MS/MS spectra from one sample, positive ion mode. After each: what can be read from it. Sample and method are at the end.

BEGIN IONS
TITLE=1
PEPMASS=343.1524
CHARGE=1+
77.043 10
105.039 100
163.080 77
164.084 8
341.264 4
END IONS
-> Tentative composition C20H23O5+. Much of the strong signal is not assigned to this ion. Elutes at 677 s.

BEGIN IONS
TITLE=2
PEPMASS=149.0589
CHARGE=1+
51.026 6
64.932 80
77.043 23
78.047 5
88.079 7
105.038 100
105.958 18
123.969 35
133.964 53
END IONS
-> Likely formula C9H8O2 ([M+H]+, ion C9H9O2+). Much of the strong signal is not assigned to this ion. Elutes at 739 s.

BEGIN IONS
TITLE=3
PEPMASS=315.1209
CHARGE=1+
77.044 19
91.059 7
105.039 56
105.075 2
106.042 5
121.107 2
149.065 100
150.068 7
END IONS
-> Tentative composition C18H19O5+. A better scan would help confirm this. Much of the strong signal is not assigned to this ion. Elutes at 628 s.

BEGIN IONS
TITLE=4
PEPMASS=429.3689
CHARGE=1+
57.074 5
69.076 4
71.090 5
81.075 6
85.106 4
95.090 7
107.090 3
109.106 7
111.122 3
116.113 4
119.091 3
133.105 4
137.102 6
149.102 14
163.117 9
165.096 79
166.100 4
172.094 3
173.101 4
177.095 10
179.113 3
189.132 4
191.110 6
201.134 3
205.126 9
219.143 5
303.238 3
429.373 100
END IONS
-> Tentative composition C29H49O2+. Much of the strong signal is not assigned to this ion. Elutes at 716 s.

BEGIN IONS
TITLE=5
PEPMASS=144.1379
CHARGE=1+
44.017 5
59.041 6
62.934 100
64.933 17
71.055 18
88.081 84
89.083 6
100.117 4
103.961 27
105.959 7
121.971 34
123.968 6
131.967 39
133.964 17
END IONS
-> Tentative composition C8H18NO+. A better scan would help confirm this. Much of the strong signal is not assigned to this ion. Elutes at 733 s.

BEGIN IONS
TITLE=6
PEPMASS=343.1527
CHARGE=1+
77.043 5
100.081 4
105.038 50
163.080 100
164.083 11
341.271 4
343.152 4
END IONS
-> Ion formula C20H23O5+; adduct and structure open. A better scan would help confirm this. Much of the strong signal is not assigned to this ion. Elutes at 819 s.

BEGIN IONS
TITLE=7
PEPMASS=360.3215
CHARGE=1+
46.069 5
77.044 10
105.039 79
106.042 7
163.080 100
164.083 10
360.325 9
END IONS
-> Ion formula C22H43NNaO+; adduct and structure open. This ion alone may not settle the call. Much of the strong signal is not assigned to this ion. Elutes at 662 s.

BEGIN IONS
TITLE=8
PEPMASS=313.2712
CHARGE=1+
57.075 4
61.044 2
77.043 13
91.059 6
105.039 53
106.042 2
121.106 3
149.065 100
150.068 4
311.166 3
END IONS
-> Ion formula C19H37O3+; adduct and structure open. This ion alone may not settle the call. Much of the strong signal is not assigned to this ion. Elutes at 608 s.

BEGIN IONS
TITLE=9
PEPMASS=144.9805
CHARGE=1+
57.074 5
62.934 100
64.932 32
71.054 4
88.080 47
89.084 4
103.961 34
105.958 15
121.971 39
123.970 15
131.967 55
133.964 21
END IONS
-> Likely inorganic or metal-containing ion. A better scan would help confirm this. Elutes at 866 s.

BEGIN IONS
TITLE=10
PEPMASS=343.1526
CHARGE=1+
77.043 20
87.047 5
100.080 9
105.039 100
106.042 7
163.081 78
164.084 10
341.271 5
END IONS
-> Ion formula C20H23O5+; adduct and structure open. A better scan would help confirm this. Much of the strong signal is not assigned to this ion. Elutes at 738 s.

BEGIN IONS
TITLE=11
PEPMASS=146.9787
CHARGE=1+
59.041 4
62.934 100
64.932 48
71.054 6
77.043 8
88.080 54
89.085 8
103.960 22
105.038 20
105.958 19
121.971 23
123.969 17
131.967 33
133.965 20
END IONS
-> Likely inorganic or metal-containing ion. Elutes at 807 s.

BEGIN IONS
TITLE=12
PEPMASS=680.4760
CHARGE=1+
57.075 5
69.050 2
243.104 2
337.107 31
338.110 5
363.173 2
365.138 68
366.142 10
367.148 2
383.144 6
384.147 2
439.205 32
440.208 7
495.266 94 C30H40O4P+
496.270 28
497.269 3
551.328 39 C34H48O4P+
552.332 13
553.338 3
607.389 9 C38H56O4P+ (loss of C4H11N)
608.395 5
663.450 100 C42H64O4P+ (loss of NH3)
664.454 37
665.459 8
END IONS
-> Likely Tris(2,4-di-tert-butylphenyl)phosphate, CC(C)(C)c1ccc(OP(=O)(Oc2ccc(C(C)(C)C)cc2C(C)(C)C)Oc2ccc(C(C)(C)C)cc2C(C)(C)C)c(C(C)(C)C)c1 (C42H63O4P, [M+NH4]+). Likely class: Organic phosphoric acids and derivatives. Elutes at 768 s.
Ranked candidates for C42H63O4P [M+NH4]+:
Tris(2,4-di-tert-butylphenyl)phosphate, CC(C)(C)c1ccc(OP(=O)(Oc2ccc(C(C)(C)C)cc2C(C)(C)C)Oc2ccc(C(C)(C)C)cc2C(C)(C)C)c(C(C)(C)C)c1, p=0.78
none of these, p=0.22

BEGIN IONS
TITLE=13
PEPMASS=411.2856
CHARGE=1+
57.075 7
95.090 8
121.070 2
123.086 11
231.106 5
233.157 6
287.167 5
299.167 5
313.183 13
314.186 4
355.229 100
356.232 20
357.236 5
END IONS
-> Tentative composition C27H39O3+. A better scan would help confirm this. Elutes at 648 s.

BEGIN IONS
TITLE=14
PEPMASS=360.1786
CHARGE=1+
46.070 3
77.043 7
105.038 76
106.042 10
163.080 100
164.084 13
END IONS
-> Tentative composition C20H26NO5+. This ion alone may not settle the call. Much of the strong signal is not assigned to this ion. Elutes at 738 s.

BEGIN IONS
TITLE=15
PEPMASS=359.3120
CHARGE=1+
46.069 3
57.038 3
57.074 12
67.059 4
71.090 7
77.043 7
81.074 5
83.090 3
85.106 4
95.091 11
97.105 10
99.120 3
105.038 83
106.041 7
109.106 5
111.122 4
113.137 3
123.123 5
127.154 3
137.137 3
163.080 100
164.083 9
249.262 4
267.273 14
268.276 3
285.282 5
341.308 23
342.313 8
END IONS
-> Ion formula C21H43O4+; adduct and structure open. A better scan would help confirm this. Much of the strong signal is not assigned to this ion. Elutes at 647 s.

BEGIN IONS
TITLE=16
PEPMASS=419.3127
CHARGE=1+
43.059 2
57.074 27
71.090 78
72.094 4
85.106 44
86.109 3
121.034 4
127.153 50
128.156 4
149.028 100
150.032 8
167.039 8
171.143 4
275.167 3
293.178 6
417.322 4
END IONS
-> Ion formula C26H43O4+; adduct and structure open. A better scan would help confirm this. Much of the strong signal is not assigned to this ion. Elutes at 685 s.

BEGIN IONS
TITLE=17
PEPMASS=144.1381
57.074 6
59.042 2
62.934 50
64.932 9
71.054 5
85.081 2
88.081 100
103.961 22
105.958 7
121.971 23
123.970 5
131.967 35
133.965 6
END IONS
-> Tentative composition C8H18NO+. A better scan would help confirm this. Much of the strong signal is not assigned to this ion. Elutes at 842 s.

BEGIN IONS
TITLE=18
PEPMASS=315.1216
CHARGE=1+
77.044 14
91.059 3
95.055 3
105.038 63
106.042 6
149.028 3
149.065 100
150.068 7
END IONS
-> Tentative composition C18H19O5+. A better scan would help confirm this. Much of the strong signal is not assigned to this ion. Elutes at 653 s.

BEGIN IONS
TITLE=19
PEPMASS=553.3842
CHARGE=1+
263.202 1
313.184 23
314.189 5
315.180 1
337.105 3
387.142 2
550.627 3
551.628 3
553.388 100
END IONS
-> Tentative composition C30H58NaO5S+. Elutes at 713 s.

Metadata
Organism: Mus musculus
Acquired on: impact II
Method: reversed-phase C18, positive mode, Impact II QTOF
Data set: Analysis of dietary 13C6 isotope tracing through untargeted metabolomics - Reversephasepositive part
